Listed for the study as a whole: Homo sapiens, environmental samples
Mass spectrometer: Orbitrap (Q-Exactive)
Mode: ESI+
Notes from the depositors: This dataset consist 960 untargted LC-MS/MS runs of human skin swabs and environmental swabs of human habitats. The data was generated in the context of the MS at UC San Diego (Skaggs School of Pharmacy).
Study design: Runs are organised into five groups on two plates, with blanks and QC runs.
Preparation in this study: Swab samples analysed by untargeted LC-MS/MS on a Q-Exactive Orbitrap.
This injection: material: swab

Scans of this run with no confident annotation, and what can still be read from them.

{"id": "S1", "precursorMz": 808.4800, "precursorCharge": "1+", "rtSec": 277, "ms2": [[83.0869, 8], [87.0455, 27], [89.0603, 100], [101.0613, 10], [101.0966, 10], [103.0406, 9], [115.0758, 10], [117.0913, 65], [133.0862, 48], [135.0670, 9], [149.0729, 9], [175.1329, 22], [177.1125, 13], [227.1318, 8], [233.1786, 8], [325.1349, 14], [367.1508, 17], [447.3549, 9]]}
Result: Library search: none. No formula scored well. By mass alone: 117.0913 C6H13O2+, 115.0758 C6H11O2+, 101.0966 C6H13O+, 89.0603 C4H9O2+. Possible markers: 89.0603 (polyethylene glycol unit).

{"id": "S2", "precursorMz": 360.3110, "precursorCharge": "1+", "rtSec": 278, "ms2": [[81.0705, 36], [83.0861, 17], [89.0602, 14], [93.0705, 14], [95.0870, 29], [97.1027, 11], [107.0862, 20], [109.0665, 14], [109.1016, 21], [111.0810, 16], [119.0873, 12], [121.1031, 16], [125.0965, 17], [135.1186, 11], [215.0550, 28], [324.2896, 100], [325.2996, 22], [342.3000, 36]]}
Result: Tentative composition C20H42NO4+.
Peaks:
342.3000 = C20H40NO3+
324.2896 = C20H38NO2+
125.0965 = C8H13O+
111.0810 = C7H11O+
109.1016 = C8H13+
107.0862 = C8H11+
93.0705 = C7H9+
83.0861 = C6H11+
81.0705 = C6H9+

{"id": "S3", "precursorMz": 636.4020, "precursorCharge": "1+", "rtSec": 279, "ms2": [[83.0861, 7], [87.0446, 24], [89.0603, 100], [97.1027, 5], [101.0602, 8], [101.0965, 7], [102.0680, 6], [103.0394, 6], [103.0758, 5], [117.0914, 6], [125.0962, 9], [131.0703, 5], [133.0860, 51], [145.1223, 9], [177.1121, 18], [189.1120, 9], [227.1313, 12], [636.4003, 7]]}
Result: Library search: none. Candidate ion formulas, none certain: C35H59NO7P+, score 0.61. If right, neutral C35H58NO7P, [M+H]+. Under C35H59NO7P+: fragment formulas: 189.1120 C9H17O4+, 145.1223 C8H17O2+, 131.0703 C6H11O3+, 125.0962 C8H13O+, 117.0914 C6H13O2+, 103.0758 C5H11O2+, 103.0394 C4H7O3+, 101.0965 C6H13O+, 101.0602 C5H9O2+, 87.0446 C4H7O2+, 83.0861 C6H11+.

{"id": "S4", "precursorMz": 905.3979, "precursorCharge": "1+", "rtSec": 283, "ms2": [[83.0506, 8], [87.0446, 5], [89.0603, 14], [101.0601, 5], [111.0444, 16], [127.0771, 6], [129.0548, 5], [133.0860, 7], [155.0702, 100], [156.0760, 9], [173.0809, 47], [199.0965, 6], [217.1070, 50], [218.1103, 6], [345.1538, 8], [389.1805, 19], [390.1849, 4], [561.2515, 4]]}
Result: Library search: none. No formula scored well. By mass alone: 129.0548 C6H9O3+, 111.0444 C6H7O2+, 89.0603 C4H9O2+.

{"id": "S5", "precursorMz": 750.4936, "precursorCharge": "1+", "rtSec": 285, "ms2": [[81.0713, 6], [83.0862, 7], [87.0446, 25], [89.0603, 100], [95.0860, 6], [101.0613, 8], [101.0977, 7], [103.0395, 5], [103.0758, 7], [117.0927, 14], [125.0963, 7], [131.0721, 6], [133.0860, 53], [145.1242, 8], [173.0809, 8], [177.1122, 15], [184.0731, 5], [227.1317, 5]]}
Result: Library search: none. No formula scored well. By mass alone: 125.0963 C8H13O+, 103.0758 C5H11O2+, 103.0395 C4H7O3+, 95.0860 C7H11+, 89.0603 C4H9O2+, 87.0446 C4H7O2+, 83.0862 C6H11+. Possible markers: 89.0603 (polyethylene glycol unit).

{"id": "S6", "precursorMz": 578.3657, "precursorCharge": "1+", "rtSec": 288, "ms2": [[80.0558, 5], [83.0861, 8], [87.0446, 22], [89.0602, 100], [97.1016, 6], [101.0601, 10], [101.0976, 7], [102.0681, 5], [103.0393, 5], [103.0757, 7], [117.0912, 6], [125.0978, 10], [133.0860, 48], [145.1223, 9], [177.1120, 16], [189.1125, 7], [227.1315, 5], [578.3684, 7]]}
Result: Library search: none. Candidate ion formulas, none certain: C32H52NO8+, score 0.13. By mass alone: 117.0912 C6H13O2+, 103.0757 C5H11O2+, 101.0601 C5H9O2+, 97.1016 C7H13+, 89.0602 C4H9O2+, 87.0446 C4H7O2+, 83.0861 C6H11+. Possible markers: 89.0602 (polyethylene glycol unit).

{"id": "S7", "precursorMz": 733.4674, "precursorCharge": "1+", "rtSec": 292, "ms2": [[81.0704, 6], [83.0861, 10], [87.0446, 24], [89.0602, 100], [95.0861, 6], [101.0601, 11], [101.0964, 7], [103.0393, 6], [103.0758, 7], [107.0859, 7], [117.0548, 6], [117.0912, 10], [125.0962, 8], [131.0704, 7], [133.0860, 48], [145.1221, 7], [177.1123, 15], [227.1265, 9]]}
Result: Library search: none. No formula scored well. By mass alone: 131.0704 C6H11O3+, 125.0962 C8H13O+, 117.0912 C6H13O2+, 117.0548 C5H9O3+, 107.0859 C8H11+, 103.0758 C5H11O2+, 103.0393 C4H7O3+, 101.0964 C6H13O+, 101.0601 C5H9O2+, 95.0861 C7H11+, 89.0602 C4H9O2+, 87.0446 C4H7O2+, 83.0861 C6H11+, 81.0704 C6H9+. Possible markers: 89.0602 (polyethylene glycol unit).

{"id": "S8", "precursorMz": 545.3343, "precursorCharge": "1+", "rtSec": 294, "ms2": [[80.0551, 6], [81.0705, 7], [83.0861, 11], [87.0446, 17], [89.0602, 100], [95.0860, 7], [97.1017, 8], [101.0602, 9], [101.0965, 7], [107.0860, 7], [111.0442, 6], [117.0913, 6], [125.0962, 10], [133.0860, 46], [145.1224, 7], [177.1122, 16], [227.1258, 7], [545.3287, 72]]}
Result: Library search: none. Candidate ion formulas, none certain: C27H50N2O7P+, score 0.14. By mass alone: 145.1224 C8H17O2+, 125.0962 C8H13O+, 117.0913 C6H13O2+, 111.0442 C6H7O2+, 107.0860 C8H11+, 101.0965 C6H13O+, 101.0602 C5H9O2+, 97.1017 C7H13+, 95.0860 C7H11+, 89.0602 C4H9O2+, 87.0446 C4H7O2+, 83.0861 C6H11+, 81.0705 C6H9+. Possible markers: 89.0602 (polyethylene glycol unit).

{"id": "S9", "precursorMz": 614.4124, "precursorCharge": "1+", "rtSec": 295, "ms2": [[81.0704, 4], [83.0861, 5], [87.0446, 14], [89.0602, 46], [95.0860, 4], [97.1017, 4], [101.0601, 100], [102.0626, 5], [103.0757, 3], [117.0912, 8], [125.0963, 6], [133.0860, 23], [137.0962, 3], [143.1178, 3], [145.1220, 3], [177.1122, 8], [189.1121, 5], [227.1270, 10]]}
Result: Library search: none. No formula scored well. By mass alone: 125.0963 C8H13O+, 117.0912 C6H13O2+, 101.0601 C5H9O2+, 89.0602 C4H9O2+, 87.0446 C4H7O2+. Possible markers: 89.0602 (polyethylene glycol unit).

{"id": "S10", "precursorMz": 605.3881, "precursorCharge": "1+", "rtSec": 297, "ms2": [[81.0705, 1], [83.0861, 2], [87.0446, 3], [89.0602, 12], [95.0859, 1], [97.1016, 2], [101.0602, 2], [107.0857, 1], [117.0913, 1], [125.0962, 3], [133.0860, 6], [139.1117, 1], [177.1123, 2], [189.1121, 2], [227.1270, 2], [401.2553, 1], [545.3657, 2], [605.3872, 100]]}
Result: Likely formula C29H58O11 ([M+Na]+, ion C29H58NaO11+). This ion alone may not settle the call.
Peaks:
605.3872 = C29H58NaO11+ (precursor)
545.3657 = C27H54NaO9+
189.1121 = C9H17O4+
177.1123 = C8H17O4+
139.1117 = C9H15O+
125.0962 = C8H13O+
117.0913 = C6H13O2+
107.0857 = C8H11+
101.0602 = C5H9O2+
97.1016 = C7H13+
95.0859 = C7H11+
89.0602 = C4H9O2+
87.0446 = C4H7O2+
83.0861 = C6H11+
81.0705 = C6H9+

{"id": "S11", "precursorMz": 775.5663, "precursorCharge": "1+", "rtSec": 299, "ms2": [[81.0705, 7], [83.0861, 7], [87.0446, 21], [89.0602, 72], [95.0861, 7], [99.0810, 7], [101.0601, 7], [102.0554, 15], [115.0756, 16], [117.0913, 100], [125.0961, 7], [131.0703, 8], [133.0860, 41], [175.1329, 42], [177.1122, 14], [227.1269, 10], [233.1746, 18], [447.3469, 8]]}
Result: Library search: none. No formula scored well. By mass alone: 131.0703 C6H11O3+, 125.0961 C8H13O+, 117.0913 C6H13O2+, 115.0756 C6H11O2+, 102.0554 C4H8NO2+, 101.0601 C5H9O2+, 99.0810 C6H11O+, 95.0861 C7H11+, 89.0602 C4H9O2+, 87.0446 C4H7O2+, 83.0861 C6H11+, 81.0705 C6H9+. Possible markers: 89.0602 (polyethylene glycol unit).

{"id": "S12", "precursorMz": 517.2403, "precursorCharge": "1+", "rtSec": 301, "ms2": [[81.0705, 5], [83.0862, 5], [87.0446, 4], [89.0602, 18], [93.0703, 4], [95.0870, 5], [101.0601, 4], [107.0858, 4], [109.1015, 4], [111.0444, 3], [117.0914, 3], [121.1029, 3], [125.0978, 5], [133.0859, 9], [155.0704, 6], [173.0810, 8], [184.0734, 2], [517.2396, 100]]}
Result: Likely formula C26H38O9 ([M+Na]+, ion C26H38NaO9+). This ion alone may not settle the call.
Peaks:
517.2396 = C26H38NaO9+ (precursor)
184.0734 = C9H12O4+•
173.0810 = C8H13O4+
155.0704 = C8H11O3+
117.0914 = C6H13O2+
111.0444 = C6H7O2+
109.1015 = C8H13+
107.0858 = C8H11+
101.0601 = C5H9O2+
93.0703 = C7H9+
89.0602 = C4H9O2+
87.0446 = C4H7O2+
83.0862 = C6H11+
81.0705 = C6H9+

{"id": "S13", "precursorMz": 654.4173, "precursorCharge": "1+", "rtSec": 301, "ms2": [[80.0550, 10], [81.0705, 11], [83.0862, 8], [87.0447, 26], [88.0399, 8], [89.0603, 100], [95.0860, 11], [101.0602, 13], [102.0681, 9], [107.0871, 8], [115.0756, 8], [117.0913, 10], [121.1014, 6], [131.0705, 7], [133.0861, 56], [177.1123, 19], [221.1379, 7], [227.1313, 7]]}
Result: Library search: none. No formula scored well. By mass alone: 131.0705 C6H11O3+, 121.1014 C9H13+, 117.0913 C6H13O2+, 115.0756 C6H11O2+, 101.0602 C5H9O2+, 95.0860 C7H11+, 89.0603 C4H9O2+, 88.0399 C3H6NO2+, 87.0447 C4H7O2+, 83.0862 C6H11+, 81.0705 C6H9+. Possible markers: 89.0603 (polyethylene glycol unit).

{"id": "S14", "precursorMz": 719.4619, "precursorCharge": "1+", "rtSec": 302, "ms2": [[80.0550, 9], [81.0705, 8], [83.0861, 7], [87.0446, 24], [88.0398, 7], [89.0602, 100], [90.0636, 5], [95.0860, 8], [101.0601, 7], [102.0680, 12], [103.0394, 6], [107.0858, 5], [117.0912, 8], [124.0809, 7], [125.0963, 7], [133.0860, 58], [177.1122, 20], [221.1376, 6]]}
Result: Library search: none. No formula scored well. By mass alone: 125.0963 C8H13O+, 117.0912 C6H13O2+, 107.0858 C8H11+, 103.0394 C4H7O3+, 101.0601 C5H9O2+, 95.0860 C7H11+, 89.0602 C4H9O2+, 88.0398 C3H6NO2+, 87.0446 C4H7O2+, 83.0861 C6H11+, 81.0705 C6H9+. Possible markers: 89.0602 (polyethylene glycol unit).

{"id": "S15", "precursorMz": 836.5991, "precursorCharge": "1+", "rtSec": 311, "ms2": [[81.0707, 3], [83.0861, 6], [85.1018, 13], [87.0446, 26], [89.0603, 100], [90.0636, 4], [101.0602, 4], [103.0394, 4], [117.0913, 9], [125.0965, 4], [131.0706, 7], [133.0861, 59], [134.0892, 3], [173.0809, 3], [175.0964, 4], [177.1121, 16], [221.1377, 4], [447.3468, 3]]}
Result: [M+NH4]+ of C40H82O16; a weak lead is CCCCCCCCCCOCCOCCOCCOCCOCCOCCOCCOCCOCCOCCOCCOCCOCCOCCOCCO or something close to it.
Candidates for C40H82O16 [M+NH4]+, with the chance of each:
CCCCCCCCCCOCCOCCOCCOCCOCCOCCOCCOCCOCCOCCOCCOCCOCCOCCOCCO (43%)
not listed (57%)
Peaks:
177.1121 = C8H17O4+
175.0964 = C8H15O4+
131.0706 = C6H11O3+
117.0913 = C6H13O2+
103.0394 = C4H7O3+
89.0603 = C4H9O2+
87.0446 = C4H7O2+
85.1018 = C6H13+
83.0861 = C6H11+

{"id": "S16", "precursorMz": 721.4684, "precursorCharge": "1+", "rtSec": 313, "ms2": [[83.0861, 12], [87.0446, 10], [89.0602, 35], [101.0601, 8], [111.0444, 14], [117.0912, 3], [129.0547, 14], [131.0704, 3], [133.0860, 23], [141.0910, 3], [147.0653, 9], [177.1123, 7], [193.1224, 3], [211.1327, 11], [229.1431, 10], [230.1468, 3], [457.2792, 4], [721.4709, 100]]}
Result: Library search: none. No formula scored well. By mass alone: 131.0704 C6H11O3+, 129.0547 C6H9O3+, 117.0912 C6H13O2+, 111.0444 C6H7O2+, 101.0601 C5H9O2+, 89.0602 C4H9O2+, 87.0446 C4H7O2+, 83.0861 C6H11+. Possible markers: 89.0602 (polyethylene glycol unit).

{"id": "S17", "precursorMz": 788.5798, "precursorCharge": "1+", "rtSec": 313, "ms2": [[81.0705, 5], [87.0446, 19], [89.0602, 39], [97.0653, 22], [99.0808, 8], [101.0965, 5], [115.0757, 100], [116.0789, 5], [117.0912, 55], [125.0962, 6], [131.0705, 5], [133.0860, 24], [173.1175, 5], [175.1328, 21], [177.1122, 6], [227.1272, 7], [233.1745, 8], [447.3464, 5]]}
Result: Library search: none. No formula scored well. By mass alone: 125.0962 C8H13O+, 117.0912 C6H13O2+, 115.0757 C6H11O2+, 101.0965 C6H13O+, 99.0808 C6H11O+, 97.0653 C6H9O+, 89.0602 C4H9O2+, 87.0446 C4H7O2+. Possible markers: 89.0602 (polyethylene glycol unit).

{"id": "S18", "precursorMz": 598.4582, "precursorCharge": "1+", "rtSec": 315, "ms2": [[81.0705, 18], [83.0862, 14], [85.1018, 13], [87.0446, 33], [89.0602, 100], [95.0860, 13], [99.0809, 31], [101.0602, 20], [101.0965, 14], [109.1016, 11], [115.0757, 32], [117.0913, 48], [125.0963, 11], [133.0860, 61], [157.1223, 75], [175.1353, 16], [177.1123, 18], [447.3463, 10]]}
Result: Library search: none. No formula scored well. By mass alone: 125.0963 C8H13O+, 117.0913 C6H13O2+, 115.0757 C6H11O2+, 109.1016 C8H13+, 101.0965 C6H13O+, 101.0602 C5H9O2+, 99.0809 C6H11O+, 95.0860 C7H11+, 89.0602 C4H9O2+, 87.0446 C4H7O2+, 85.1018 C6H13+, 83.0862 C6H11+, 81.0705 C6H9+. Possible markers: 89.0602 (polyethylene glycol unit).

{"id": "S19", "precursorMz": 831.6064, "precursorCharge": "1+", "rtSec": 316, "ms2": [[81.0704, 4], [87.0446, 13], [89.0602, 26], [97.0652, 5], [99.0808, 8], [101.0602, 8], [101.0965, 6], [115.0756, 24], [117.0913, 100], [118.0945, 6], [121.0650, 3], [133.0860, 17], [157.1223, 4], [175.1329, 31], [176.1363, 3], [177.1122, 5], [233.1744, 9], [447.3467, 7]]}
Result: [M+H]+ of C42H86O15; best candidate, uncertain: CC(O)COC(C)COC(C)COC(C)COC(C)COC(C)COC(C)COC(C)COC(C)COC(C)COC(C)COC(C)COC(C)COC(C)CO. This scan alone may not settle the call.
Candidates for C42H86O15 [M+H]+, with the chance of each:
CC(O)COC(C)COC(C)COC(C)COC(C)COC(C)COC(C)COC(C)COC(C)COC(C)COC(C)COC(C)COC(C)COC(C)CO (58%)
not listed (42%)
Peaks:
447.3467 = C28H47O4+
233.1744 = C12H25O4+
177.1122 = C8H17O4+
175.1329 = C9H19O3+
117.0913 = C6H13O2+
115.0756 = C6H11O2+
101.0965 = C6H13O+
101.0602 = C5H9O2+
99.0808 = C6H11O+
97.0652 = C6H9O+
89.0602 = C4H9O2+
87.0446 = C4H7O2+

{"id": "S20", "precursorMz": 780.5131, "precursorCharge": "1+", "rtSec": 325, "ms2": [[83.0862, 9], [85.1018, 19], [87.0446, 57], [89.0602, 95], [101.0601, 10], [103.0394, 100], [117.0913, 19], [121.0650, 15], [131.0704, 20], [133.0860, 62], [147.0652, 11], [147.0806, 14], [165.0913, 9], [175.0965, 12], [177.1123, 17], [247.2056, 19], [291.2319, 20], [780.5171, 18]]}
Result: [M+NH4]+ of C39H70O14; a weak lead is CCCCCCCCCc1ccc(OCCOCCOCCOCCOCCOCCOCCOCCOCCOCCOCCOCC(=O)O)cc1 or something close to it.
Candidates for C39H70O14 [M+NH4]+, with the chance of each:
CCCCCCCCCc1ccc(OCCOCCOCCOCCOCCOCCOCCOCCOCCOCCOCCOCC(=O)O)cc1 (43%)
CCC(C)CCC(CC)c1ccc(OCCOCCOCCOCCOCCOCCOCCOCCOCCOCCOCCOCC(=O)O)cc1 (6%)
not listed (51%)
Peaks:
780.5171 = C39H74NO14+ (precursor)
291.2319 = C19H31O2+
247.2056 = C17H27O+
177.1123 = C8H17O4+
175.0965 = C8H15O4+
165.0913 = C10H13O2+
147.0806 = C10H11O+
147.0652 = C6H11O4+
131.0704 = C6H11O3+
121.0650 = C8H9O+
117.0913 = C6H13O2+
103.0394 = C4H7O3+
101.0601 = C5H9O2+
89.0602 = C4H9O2+
87.0446 = C4H7O2+
85.1018 = C6H13+
83.0862 = C6H11+

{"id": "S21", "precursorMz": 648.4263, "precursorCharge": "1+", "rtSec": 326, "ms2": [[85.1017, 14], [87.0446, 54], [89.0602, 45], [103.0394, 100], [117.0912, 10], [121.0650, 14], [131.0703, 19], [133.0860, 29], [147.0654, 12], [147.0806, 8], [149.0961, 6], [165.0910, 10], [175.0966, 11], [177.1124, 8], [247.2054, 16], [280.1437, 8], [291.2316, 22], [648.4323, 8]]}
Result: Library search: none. No formula scored well. By mass alone: 131.0703 C6H11O3+, 121.0650 C8H9O+, 117.0912 C6H13O2+, 103.0394 C4H7O3+, 89.0602 C4H9O2+, 87.0446 C4H7O2+, 85.1017 C6H13+. Possible markers: 89.0602 (polyethylene glycol unit).

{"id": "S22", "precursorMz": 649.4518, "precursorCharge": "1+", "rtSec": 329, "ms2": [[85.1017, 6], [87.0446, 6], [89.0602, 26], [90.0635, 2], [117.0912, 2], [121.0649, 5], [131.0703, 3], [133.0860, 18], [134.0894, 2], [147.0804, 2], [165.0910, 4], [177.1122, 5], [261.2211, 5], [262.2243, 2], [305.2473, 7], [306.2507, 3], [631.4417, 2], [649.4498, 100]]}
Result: Tentative composition C32H66NaO11+. This scan alone may not settle the call.
Candidates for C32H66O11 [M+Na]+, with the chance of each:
CCCCCCCCCCCCOCCOCCOCCOCCOCCOCCOCCOCCOCCOCCO (30%)
not listed (70%)
Peaks:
649.4498 = C32H66NaO11+ (precursor)
631.4417 = C32H64NaO10+
305.2473 = C20H33O2+
261.2211 = C18H29O+
177.1122 = C8H17O4+
165.0910 = C10H13O2+
147.0804 = C10H11O+
131.0703 = C6H11O3+
121.0649 = C8H9O+
117.0912 = C6H13O2+
89.0602 = C4H9O2+
87.0446 = C4H7O2+
85.1017 = C6H13+

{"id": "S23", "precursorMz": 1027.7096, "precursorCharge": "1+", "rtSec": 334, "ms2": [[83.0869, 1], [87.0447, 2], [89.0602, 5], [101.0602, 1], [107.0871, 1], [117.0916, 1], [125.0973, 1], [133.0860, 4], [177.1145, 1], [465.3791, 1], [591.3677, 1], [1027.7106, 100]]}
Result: [M+Na]+ of C51H104O18; best candidate, uncertain: CC(O)COC(C)COC(C)COC(C)COC(C)COC(C)COC(C)COC(C)COC(C)COC(C)COC(C)COC(C)COC(C)COC(C)COC(C)COC(C)COC(C)CO. This ion alone may not settle the call.
Peaks:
1027.7106 = C51H104NaO18+ (precursor)
465.3791 = C25H53O7+
117.0916 = C6H13O2+
101.0602 = C5H9O2+
89.0602 = C4H9O2+
87.0447 = C4H7O2+

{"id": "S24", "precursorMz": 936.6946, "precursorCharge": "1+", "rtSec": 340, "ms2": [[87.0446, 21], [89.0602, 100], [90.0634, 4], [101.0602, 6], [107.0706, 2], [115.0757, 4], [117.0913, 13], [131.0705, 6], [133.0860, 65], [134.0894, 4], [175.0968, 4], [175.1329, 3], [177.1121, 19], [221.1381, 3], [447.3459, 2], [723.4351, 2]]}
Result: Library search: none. No formula scored well. By mass alone: 131.0705 C6H11O3+, 117.0913 C6H13O2+, 101.0602 C5H9O2+, 89.0602 C4H9O2+, 87.0446 C4H7O2+. Possible markers: 89.0602 (polyethylene glycol unit).

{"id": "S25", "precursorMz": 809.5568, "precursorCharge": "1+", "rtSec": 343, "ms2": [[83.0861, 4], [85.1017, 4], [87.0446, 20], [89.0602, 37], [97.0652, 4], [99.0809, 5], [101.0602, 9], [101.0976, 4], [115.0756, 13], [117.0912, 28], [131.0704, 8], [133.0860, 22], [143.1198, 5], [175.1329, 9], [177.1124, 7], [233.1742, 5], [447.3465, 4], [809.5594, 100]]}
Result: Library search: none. No formula scored well. By mass alone: 131.0704 C6H11O3+, 117.0912 C6H13O2+, 115.0756 C6H11O2+, 101.0602 C5H9O2+, 99.0809 C6H11O+, 97.0652 C6H9O+, 89.0602 C4H9O2+, 87.0446 C4H7O2+, 85.1017 C6H13+, 83.0861 C6H11+. Possible markers: 89.0602 (polyethylene glycol unit).
